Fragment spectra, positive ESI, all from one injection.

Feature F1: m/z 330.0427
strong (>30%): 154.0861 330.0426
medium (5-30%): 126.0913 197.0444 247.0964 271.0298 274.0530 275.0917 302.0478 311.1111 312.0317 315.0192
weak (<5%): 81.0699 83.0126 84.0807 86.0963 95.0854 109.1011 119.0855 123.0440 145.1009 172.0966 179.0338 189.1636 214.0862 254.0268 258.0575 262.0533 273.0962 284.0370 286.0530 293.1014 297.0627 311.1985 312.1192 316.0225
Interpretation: Ion C16H12NO5S+, likely [M+H]+ of C16H11NO5S; structure open. RT 3.8 min.

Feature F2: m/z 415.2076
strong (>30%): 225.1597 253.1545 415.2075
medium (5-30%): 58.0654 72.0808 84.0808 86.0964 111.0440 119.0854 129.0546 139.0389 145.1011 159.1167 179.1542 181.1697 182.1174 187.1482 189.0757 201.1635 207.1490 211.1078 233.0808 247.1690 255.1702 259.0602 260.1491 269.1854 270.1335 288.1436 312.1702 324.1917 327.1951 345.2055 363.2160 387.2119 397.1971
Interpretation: Precursor loses H2O to 397.1971, CO to 387.2119, C6H10O5 to 253.1545. Tentative formulas, best first: C19H31N2O8+ 0.52. If right, neutral C19H30N2O8, [M+H]+. Under C19H31N2O8+: fragments: 397.1971 C19H29N2O7+, 387.2119 C18H31N2O7+, 288.1436 C13H22NO6+, 270.1335 C13H20NO5+, 269.1854 C14H25N2O3+, 260.1491 C12H22NO5+, 255.1702 C13H23N2O3+, 253.1545 C13H21N2O3+, 247.1690 C16H23O2+, 225.1597 C12H21N2O2+, 211.1078 C10H15N2O3+, 207.1490 C12H19N2O+, 201.1635 C15H21+, 189.0757 C8H13O5+, 187.1482 C14H19+, 182.1174 C10H16NO2+, 181.1697 C11H21N2+, 179.1542 C11H19N2+, 159.1167 C12H15+, 145.1011 C11H13+, 139.0389 C7H7O3+, 129.0546 C6H9O3+, 119.0854 C9H11+, 111.0440 C6H7O2+, 86.0964 C5H12N+, 84.0808 C5H10N+, 72.0808 C4H10N+, 58.0654 C3H8N+. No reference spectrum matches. RT 3.7 min.

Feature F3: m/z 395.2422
strong (>30%): 109.1011 [C8H13+] 111.0440 [C6H7O2+] 119.0855 [C9H11+] 121.1011 [C9H13+] 123.0440 [C7H7O2+] 133.1011 [C10H13+] 139.0390 [C7H7O3+] 145.1011 [C11H13+] 147.1167 [C11H15+] 153.0541 [C8H9O3+] 153.0656 187.1481 [C14H19+] 189.1637 [C14H21+] 221.1295 241.1223 249.1234 309.1845 [C21H25O2+ (loss of CH10O4)] 327.1951 [C21H27O3+ (loss of CH8O3)] 341.2103 [C22H29O3+ (loss of 3 H2O)] 343.0807 359.2206 [C22H31O4+ (loss of 2 H2O)] 376.1857 377.1887 377.2320 [C22H33O5+ (loss of H2O)] 395.2404 [precursor]
medium (5-30%): 69.0700 [C5H9+] 107.0855 [C8H11+] 127.1116 [C8H15O+] 197.1292 205.1586 [C14H21O+ (loss of C8H14O5)] 213.1270 [C15H17O+ (loss of C7H18O5)] 223.1117 281.1896 [C20H25O+ (loss of C2H10O5)] 297.0754 299.1998 [C20H27O2+ (loss of C2H8O4)] 361.0913
Interpretation: Ion C22H35O6+, likely [M+H]+ of C22H34O6; structure open. Likely class: Prenol lipids. RT 3.8 min.
Candidates for C22H34O6 [M+H]+, with the chance of each: Guignardone W, COC1CC(O)C2=C(CC3C(C(C)=CCC(O)C(C)(C)O)CCC3(C)O2)C1=O: 35% | other: 65%

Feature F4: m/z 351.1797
strong (>30%): 333.0751
medium (5-30%): 95.0490 [C6H7O+] 99.0440 [C5H7O2+] 119.0854 [C9H11+] 123.0439 [C7H7O2+] 139.0389 [C7H7O3+] 153.0545 [C8H9O3+ (loss of C11H18O3)] 161.0959 [C11H13O+ (loss of C8H14O5)] 163.1115 [C11H15O+ (loss of C8H12O5)] 179.1065 [C11H15O2+ (loss of C8H12O4)] 181.1225 [C11H17O2+ (loss of C8H10O4)] 195.1167 211.1104 223.1112 [C16H15O+ (loss of C3H12O5)] 237.1273 [C17H17O+ (loss of C2H10O5)] 241.1220 [C16H17O2+ (loss of C3H10O4)] 255.1377 [C17H19O2+ (loss of C2H8O4)] 265.1221 [C18H17O2+ (loss of CH10O4)] 273.1484 [C17H21O3+ (loss of C2H6O3)] 283.1326 [C18H19O3+ (loss of CH8O3)] 287.0697 301.1431 [C18H21O4+ (loss of CH6O2)] 304.0724 305.0797 315.0647 315.1596 [C19H23O4+ (loss of 2 H2O)] 333.1685 [C19H25O5+ (loss of H2O)] 334.0784 351.1790 [precursor]
weak (<5%): 111.0440 [C6H7O2+] 133.1011 [C10H13+] 145.1011 [C11H13+] 227.1428 [C16H19O+ (loss of C3H8O5)] 229.1219 [C15H17O2+ (loss of C4H10O4)] 297.1489 [C19H21O3+ (loss of 3 H2O)] 316.0707
Interpretation: Ion C19H27O6+, likely [M+H]+ of C19H26O6; structure open. RT 3.8 min.
Candidates for C19H26O6 [M+H]+, with the chance of each: COC(=O)C(C)=CCCC(C)=CCC1(CC(=O)O)CC(=O)CCC1=O: 7% | C=C(CCC(=O)O)C1CCC2(C)OC3=C(CC12)C(=O)C(OC)CC3O (in silico): 3% | other: 90%

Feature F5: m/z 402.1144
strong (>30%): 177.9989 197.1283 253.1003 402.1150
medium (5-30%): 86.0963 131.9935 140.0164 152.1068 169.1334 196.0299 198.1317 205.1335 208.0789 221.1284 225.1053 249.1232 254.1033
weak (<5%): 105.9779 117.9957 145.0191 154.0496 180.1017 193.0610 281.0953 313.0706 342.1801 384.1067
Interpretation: Tentative formulas, best first: C16H24N3O5S2+ 0.53. If right, neutral C16H23N3O5S2, [M+H]+. Under C16H24N3O5S2+: fragment formulas: 253.1003 C12H17N2O2S+, 249.1232 C13H17N2O3+, 225.1053 C11H17N2OS+, 221.1284 C12H17N2O2+, 208.0789 C11H14NOS+, 205.1335 C12H17N2O+, 197.1283 C10H17N2O2+, 177.9989 C5H8NO2S2+, 169.1334 C9H17N2O+, 154.0496 C7H8NO3+, 152.1068 C9H14NO+, 140.0164 C6H6NOS+, 86.0963 C5H12N+. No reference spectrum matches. RT 3.9 min.

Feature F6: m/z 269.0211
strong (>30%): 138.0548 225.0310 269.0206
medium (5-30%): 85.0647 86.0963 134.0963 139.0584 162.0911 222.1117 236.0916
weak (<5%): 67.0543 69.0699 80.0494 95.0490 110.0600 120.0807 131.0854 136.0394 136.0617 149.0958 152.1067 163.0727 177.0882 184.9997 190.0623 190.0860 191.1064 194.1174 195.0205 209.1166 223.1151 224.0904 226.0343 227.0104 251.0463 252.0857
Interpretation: Precursor loses CO2 to 225.0310. By mass alone: 138.0548 C7H8NO2+, 67.0543 C5H7+. No confident formula. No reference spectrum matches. RT 3.8 min.

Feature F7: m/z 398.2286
strong (>30%): 243.1338 [C11H19N2O4+ (loss of C8H13NO2)] 253.1545 [C13H21N2O3+ (loss of C6H11NO3)]
medium (5-30%): 58.0654 [C3H8N+] 72.0808 [C4H10N+] 118.0862 [C5H12NO2+] 144.1018 [C7H14NO2+] 155.1177 [C8H15N2O+] 156.1018 [C8H14NO2+] 197.1284 [C10H17N2O2+] 201.1233 [C9H17N2O3+ (loss of C10H15NO3)] 209.1282 [C11H17N2O2+ (loss of C8H15NO4)] 237.1233 [C12H17N2O3+ (loss of C7H15NO3)] 244.1372 251.1753 [C14H23N2O2+ (loss of C5H9NO4)] 281.1492 [C14H21N2O4+ (loss of C5H11NO2)]
weak (<5%): 84.0443 [C4H6NO+] 86.0964 98.0600 [C5H8NO+] 100.0757 169.1335 [C9H17N2O+] 206.1536 [C13H20NO+ (loss of C6H12N2O5)] 208.1332 240.1230 [C12H18NO4+ (loss of C7H14N2O2)] 254.1582 257.1494 [C12H21N2O4+ (loss of C7H11NO2)] 273.0720
Interpretation: Ion C19H32N3O6+, likely [M+H]+ of C19H31N3O6; structure open. A better scan would help confirm this. RT 3.8 min.

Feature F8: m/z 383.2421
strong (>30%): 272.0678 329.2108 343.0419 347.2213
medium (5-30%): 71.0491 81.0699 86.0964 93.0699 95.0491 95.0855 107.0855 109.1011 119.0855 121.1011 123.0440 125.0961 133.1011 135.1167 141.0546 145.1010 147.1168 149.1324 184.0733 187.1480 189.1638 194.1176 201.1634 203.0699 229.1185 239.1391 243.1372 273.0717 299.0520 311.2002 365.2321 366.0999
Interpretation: Precursor loses H2O to 365.2321, 2 H2O to 347.2213, 3 H2O to 329.2108. By mass alone: 149.1324 C11H17+, 147.1168 C11H15+, 145.1010 C11H13+, 141.0546 C7H9O3+, 135.1167 C10H15+, 133.1011 C10H13+, 125.0961 C8H13O+, 123.0440 C7H7O2+, 121.1011 C9H13+, 119.0855 C9H11+, 109.1011 C8H13+, 107.0855 C8H11+, 95.0855 C7H11+, 95.0491 C6H7O+, 93.0699 C7H9+, 86.0964 C5H12N+, 81.0699 C6H9+, 71.0491 C4H7O+. No confident formula. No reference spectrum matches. RT 3.8 min.

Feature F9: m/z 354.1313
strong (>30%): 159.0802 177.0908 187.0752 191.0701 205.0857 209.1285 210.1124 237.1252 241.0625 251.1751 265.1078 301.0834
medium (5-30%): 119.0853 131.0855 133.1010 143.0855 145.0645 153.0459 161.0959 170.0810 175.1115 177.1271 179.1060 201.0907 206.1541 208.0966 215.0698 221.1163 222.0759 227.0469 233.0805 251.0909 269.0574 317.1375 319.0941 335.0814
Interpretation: Probably not a sample metabolite as such: calcium adduct ion, CaC11H26N2O8+. RT 3.8 min.

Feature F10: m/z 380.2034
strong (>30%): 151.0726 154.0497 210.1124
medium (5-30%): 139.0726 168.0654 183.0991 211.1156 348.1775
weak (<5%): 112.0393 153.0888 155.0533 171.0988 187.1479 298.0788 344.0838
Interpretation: By mass alone: 168.0654 C8H10NO3+, 154.0497 C7H8NO3+. No confident formula. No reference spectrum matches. RT 3.8 min.

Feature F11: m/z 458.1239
strong (>30%): 365.0813 [C19H18NaO4S+ (loss of C2H7NO3)] 377.0813 410.1030 [C20H21NNaO5S+ (loss of CH4O2)] 422.1027
medium (5-30%): 72.0808 [C4H10N+] 86.0964 [C5H12N+] 152.0704 [C8H10NO2+] 156.1020 [C8H14NO2+] 166.0860 [C9H12NO2+] 167.0632 188.0706 227.0447 235.1440 238.1232 269.0240 [C13H10NaO3S+ (loss of C8H15NO4)] 277.1333 281.0241 [C14H10NaO3S+ (loss of C7H15NO4)] 283.1457 302.0772 328.1159 [C16H19NNaO5+ (loss of C5H6O2S)] 345.1422 359.1531 378.0817 393.0755 405.0761 411.1059 423.1064 423.2527 440.1125 [C21H23NNaO6S+ (loss of H2O)] 441.2632
weak (<5%): 151.0728 [C7H12NaO2+] 182.0788 [C7H13NNaO3+] 204.0624 231.0652 287.0513 379.0458
Interpretation: Ion formula probably C21H25NNaO7S+. This ion alone may not settle the call. RT 3.8 min.

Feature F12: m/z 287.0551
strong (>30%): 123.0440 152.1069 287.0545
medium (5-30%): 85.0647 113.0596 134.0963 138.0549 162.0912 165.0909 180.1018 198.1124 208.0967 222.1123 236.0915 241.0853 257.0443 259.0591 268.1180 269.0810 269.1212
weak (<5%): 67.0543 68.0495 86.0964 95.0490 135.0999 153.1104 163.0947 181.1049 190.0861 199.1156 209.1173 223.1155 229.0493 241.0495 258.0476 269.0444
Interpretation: Ion formula probably C15H11O6+. RT 3.8 min.

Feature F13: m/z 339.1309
strong (>30%): 191.0551 [C8H10NNaO3+•] 339.1309 [precursor]
medium (5-30%): 132.0419 [C6H7NNaO+] 277.1445
weak (<5%): 171.0651 [C8H11O4+ (loss of C9H9N2Na)] 179.1059 192.0593 193.0971 194.1175 [C11H16NO2+ (loss of C6H4NNaO2)] 231.0650 [C13H11O4+ (loss of C4H9N2Na)] 277.0707 303.0496 321.0599
Interpretation: Ion formula probably C17H20N2NaO4+. This ion alone may not settle the call. RT 3.8 min.

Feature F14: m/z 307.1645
strong (>30%): 72.0808 [C4H10N+] 112.0756 [C6H10NO+ (loss of C10H13NO3)] 114.0913 [C6H12NO+ (loss of C10H11NO3)] 120.0807 [C8H10N+ (loss of C8H13NO4)] 140.0705 [C7H10NO2+ (loss of C9H13NO2)] 166.0861 [C9H12NO2+ (loss of C7H11NO2)] 288.1955 307.1619 [precursor]
medium (5-30%): 84.0807 [C5H10N+] 126.0912 [C7H12NO+ (loss of C9H11NO3)] 142.0862 [C7H12NO2+ (loss of C9H11NO2)] 147.0440 [C9H7O2+ (loss of C7H16N2O2)] 154.0850 159.0651 [C7H11O4+ (loss of C9H12N2)] 172.0965 [C8H14NO3+ (loss of C8H9NO)] 176.0681 194.0787 247.1453 260.2001 262.1556 276.9955 289.1486 289.1999
weak (<5%): 81.0699 [C6H9+] 86.0963 95.0854 [C7H11+] 99.0440 121.0836 149.0593 165.0657 191.0702 206.1176 218.1173 [C13H16NO2+ (loss of C3H7NO2)] 229.0862 [C14H13O3+ (loss of C2H10N2O)] 270.1847 289.0730
Interpretation: Ion C16H23N2O4+, likely [M+H]+ of C16H22N2O4; structure open. Likely class: Carboxylic acids and derivatives. RT 3.8 min.
Candidates for C16H22N2O4 [M+H]+, with the chance of each: Acetyl-valyl-phenylalanine, CC(=O)NC(C(=O)NC(Cc1ccccc1)C(=O)O)C(C)C: 15% | other: 85%

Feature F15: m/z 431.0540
strong (>30%): 374.0323 [C17H12NO7S+ (loss of C2H3NO)] 385.0482 [C18H13N2O6S+ (loss of CH2O2)]
medium (5-30%): 300.0323 [C15H10NO4S+ (loss of C4H5NO4)] 328.0270 [C16H10NO5S+ (loss of C3H5NO3)] 370.0250 375.0354 386.0513 431.0534 [precursor]
weak (<5%): 86.0963 141.1021
Interpretation: Ion C19H15N2O8S+, likely [M+H]+ of C19H14N2O8S; structure open. Likely class: Carboxylic acids and derivatives. RT 3.8 min.

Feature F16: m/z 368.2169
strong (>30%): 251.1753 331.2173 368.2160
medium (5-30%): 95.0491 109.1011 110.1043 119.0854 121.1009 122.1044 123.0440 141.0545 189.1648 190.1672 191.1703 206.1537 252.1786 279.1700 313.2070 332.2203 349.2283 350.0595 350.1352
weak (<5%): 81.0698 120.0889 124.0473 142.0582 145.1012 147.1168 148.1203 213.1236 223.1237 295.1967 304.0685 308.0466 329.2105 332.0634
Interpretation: By mass alone: 141.0545 C7H9O3+, 123.0440 C7H7O2+, 121.1009 C9H13+, 119.0854 C9H11+, 109.1011 C8H13+, 95.0491 C6H7O+. No confident formula. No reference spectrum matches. RT 3.9 min.

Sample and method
Organism or sample type: Alternaria
MS platform: Q Exactive
Run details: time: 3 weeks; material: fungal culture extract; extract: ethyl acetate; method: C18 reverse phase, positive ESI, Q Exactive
Study: Chemical and Genetic Fungal Diversity
